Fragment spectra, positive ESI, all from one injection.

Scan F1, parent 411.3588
319.3110 75 C21H39N2+ loss of C3H8O3
320.3154 15
321.3238 10
333.3269 260 C22H41N2+ loss of C2H6O3
334.3304 63
347.3409 27
348.3440 9
349.3218 29 C22H41N2O+ loss of C2H6O2
363.3378 74 C23H43N2O+ loss of CH4O2
364.3389 18
365.3182 10
375.3370 148 C24H43N2O+ loss of 2 H2O
376.3402 40
393.3479 261 C24H45N2O2+ loss of H2O
394.3513 80
395.3557 9
409.3416 12
411.3585 999 C24H47N2O3+ precursor
Which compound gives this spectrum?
Best ion formula, uncertain: C24H47N2O3+. (p = 0.80). tR 7.1 min.

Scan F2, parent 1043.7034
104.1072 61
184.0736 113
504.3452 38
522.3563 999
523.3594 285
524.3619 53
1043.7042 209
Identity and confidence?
The ion is C52H105N2O14P2+. Some main peaks are unassigned, so the spectrum may be mixed. tR 7.2 min.

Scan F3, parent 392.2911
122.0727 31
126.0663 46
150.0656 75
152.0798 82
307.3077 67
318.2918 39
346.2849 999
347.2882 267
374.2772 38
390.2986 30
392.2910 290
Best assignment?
Losses from the precursor: CH2O2 to 346.2849. Ranked ion formulas (unconfirmed): C22H38N3O3+ (52% of fragment height). The first would be C22H37N3O3 as [M+H]+. If C22H38N3O3+: fragment formulas: 346.2849 C21H36N3O+, 150.0656 C7H8N3O+, 126.0663 C5H8N3O+. tR 7.3 min.

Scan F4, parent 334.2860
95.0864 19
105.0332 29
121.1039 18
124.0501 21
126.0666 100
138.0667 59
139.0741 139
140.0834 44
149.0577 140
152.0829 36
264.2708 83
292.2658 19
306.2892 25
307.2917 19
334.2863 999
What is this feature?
By mass alone: 138.0667 C6H8N3O+, 126.0666 C5H8N3O+, 124.0501 C5H6N3O+. tR 7.4 min.

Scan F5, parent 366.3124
114.0664 84 C4H8N3O+
263.2482 140 C17H31N2+ loss of C4H9NO2
264.2516 31
306.2907 46 C19H36N3+ loss of C2H4O2
308.2687 34
334.2852 999 C20H36N3O+ loss of CH4O
335.2880 176
366.3121 189 C21H40N3O2+ precursor
What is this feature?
Ion C21H40N3O2+, likely [M+H]+ of C21H39N3O2; structure open. (p = 0.70). tR 7.4 min.

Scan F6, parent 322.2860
109.1012 6 C8H13+
124.0511 21 C5H6N3O+ loss of C14H30
126.0665 90 C5H8N3O+ loss of C14H28
136.9343 6
139.0740 115 C6H9N3O+•
140.0818 20 C6H10N3O+ loss of C13H26
153.0938 9
154.9409 15
166.0932 7
252.2677 55
253.2699 7
294.2906 35 C18H36N3+ loss of CO
304.2823 7
305.2935 7
316.9932 9
320.3022 28
322.2855 999 C19H36N3O+ precursor
Identity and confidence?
Best ion formula, uncertain: C19H36N3O+. (p = 0.54). tR 7.4 min.

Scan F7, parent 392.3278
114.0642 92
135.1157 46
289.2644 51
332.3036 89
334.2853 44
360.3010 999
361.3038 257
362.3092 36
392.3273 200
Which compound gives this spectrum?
Losses from the precursor: CH4O to 360.3010. Ranked ion formulas (unconfirmed): C23H42N3O2+ (48% of fragment height). tR 7.6 min.

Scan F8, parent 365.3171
114.0668 118
263.2507 48
319.2751 999 C20H35N2O+ loss of C2H6O
320.2786 231
334.2830 187
335.2883 46
363.3341 42
365.3182 46 C22H41N2O2+ precursor
Identity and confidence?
Best ion formula, uncertain: C22H41N2O2+. Possibly formed in the source. (p = 0.85). tR 7.6 min.

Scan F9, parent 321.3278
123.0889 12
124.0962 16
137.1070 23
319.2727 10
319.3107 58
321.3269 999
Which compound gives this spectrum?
By mass alone: 137.1070 C8H13N2+. Ranked ion formulas (unconfirmed): C21H41N2+ (54% of fragment height). tR 7.7 min.

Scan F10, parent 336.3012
70.0662 7
124.0508 19 C5H6N3O+
126.0662 84 C5H8N3O+
127.0700 5
139.0740 119 C6H9N3O+•
140.0800 23
153.0897 5
266.2842 54 C18H36N+ loss of C2H2N2O
267.2876 10
308.3063 32 C19H38N3+ loss of CO
309.3088 8
336.3011 999 C20H38N3O+ precursor
Which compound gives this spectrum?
Ion C20H38N3O+, likely [M+H]+ of C20H37N3O; structure open. (p = 0.76). tR 7.7 min.

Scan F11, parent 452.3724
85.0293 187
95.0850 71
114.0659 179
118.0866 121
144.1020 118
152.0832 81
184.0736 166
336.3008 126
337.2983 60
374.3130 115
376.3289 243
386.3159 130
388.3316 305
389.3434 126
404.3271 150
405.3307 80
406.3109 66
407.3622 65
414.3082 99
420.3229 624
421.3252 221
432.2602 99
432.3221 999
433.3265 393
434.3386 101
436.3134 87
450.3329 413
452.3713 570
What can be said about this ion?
By mass alone: 144.1020 C7H14NO2+, 118.0866 C5H12NO2+, 114.0659 C4H8N3O+. tR 7.8 min.

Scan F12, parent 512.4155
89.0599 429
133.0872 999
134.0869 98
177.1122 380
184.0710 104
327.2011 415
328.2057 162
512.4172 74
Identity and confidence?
The ion is C26H58NO8+. A better scan would help confirm this. tR 7.8 min.

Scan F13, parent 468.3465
89.0609 125
114.0678 35
133.0850 272
142.0293 41
155.0107 89 C3H8O5P+
177.1096 88
283.1738 136
284.1802 35
294.3150 999 C20H40N+ loss of C3H11O6P
295.3204 280
312.3256 154 C20H42NO+ loss of C3H9O5P
313.3321 69
332.1133 31
389.3438 38
392.2918 76 C20H43NO4P+ loss of C3H8O2
404.3281 65 C22H47NO3P+ loss of CH2O2 + H2O
420.3210 59
433.3231 82
434.3293 59
447.3438 36
448.3239 61
465.3946 35
466.3307 160
466.5338 76
Best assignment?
Probably LPE O-18:0, C23H50NO6P, as [M+H]+. A better scan would help confirm this. (p = 0.70). tR 7.8 min.

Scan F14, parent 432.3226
114.0671 58 C4H8N3O+
126.0662 50 C5H8N3O+
150.0673 34
152.0844 61
274.1972 32
315.2805 36
358.3241 58
359.3258 36
386.2375 30
386.3171 974 C24H40N3O+ loss of CH2O2
387.3200 277
388.3250 40
396.3000 37
414.3128 999 C25H40N3O2+ loss of H2O
415.3143 318
416.3187 34
429.3214 55
432.3235 667
Annotation?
Best ion formula, uncertain: C25H42N3O3+. (p = 0.77). tR 7.9 min.

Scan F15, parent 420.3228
114.0666 36
126.0662 39
150.0675 49
152.0816 68 C7H10N3O+
346.3247 43
374.3177 999 C23H40N3O+ loss of CH2O2
375.3214 268
376.3231 33
402.3120 199 C24H40N3O2+ loss of H2O
403.3177 56
406.3088 50
420.3232 394 C24H42N3O3+ precursor
Best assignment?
Ion C24H42N3O3+, likely [M+H]+ of C24H41N3O3; structure open. (p = 0.87). tR 7.9 min.

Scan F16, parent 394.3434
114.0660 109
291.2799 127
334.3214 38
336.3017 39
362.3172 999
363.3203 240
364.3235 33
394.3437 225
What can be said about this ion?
Losses from the precursor: CH4O to 362.3172. Ranked ion formulas (unconfirmed): C23H44N3O2+ (59% of fragment height). The first would be C23H43N3O2 as [M+H]+. If C23H44N3O2+: peaks explained: 362.3172 C22H40N3O+, 291.2799 C19H35N2+, 114.0660 C4H8N3O+. tR 8.1 min.

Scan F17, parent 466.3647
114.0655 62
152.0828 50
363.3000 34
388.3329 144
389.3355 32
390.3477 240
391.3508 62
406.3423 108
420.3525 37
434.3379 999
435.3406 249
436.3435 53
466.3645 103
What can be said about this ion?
Losses from the precursor: CH4O to 434.3379. Ranked ion formulas (unconfirmed): C26H48N3O4+ (69% of fragment height). The first would be C26H47N3O4 as [M+H]+. If C26H48N3O4+: main product ions: 434.3379 C25H44N3O3+, 406.3423 C24H44N3O2+, 390.3477 C24H44N3O+, 388.3329 C24H42N3O+, 152.0828 C7H10N3O+, 114.0655 C4H8N3O+. tR 8.2 min.

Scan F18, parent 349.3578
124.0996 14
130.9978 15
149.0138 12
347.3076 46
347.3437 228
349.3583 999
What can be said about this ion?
Best ion formula, uncertain: C23H45N2+. tR 8.3 min.

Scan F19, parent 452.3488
85.0297 78
114.0658 123 C4H8N3O+
140.0839 30
144.1035 38
182.0932 60 C8H12N3O2+
363.2994 34
364.3348 55
388.3343 189 C24H42N3O+ loss of CH2O2 + H2O
389.3371 59
390.3501 200
391.3537 80
406.3401 81
420.3586 201
421.3610 57
432.3231 93
433.3270 33
434.2843 57
434.3377 999 C25H44N3O3+ loss of H2O
435.3400 341
449.4123 53
450.3761 45
452.3481 457 C25H46N3O4+ precursor
Identity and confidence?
Ion C25H46N3O4+, likely [M+H]+ of C25H45N3O4; structure open. (p = 0.74). tR 8.4 min.

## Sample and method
Source given for the study: food metagenome
Instrument: maXis
Method: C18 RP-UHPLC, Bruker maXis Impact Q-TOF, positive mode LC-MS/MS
Material: food and beverage
Extract: ethanol
Dataset: Global Foodomics dataset 3500
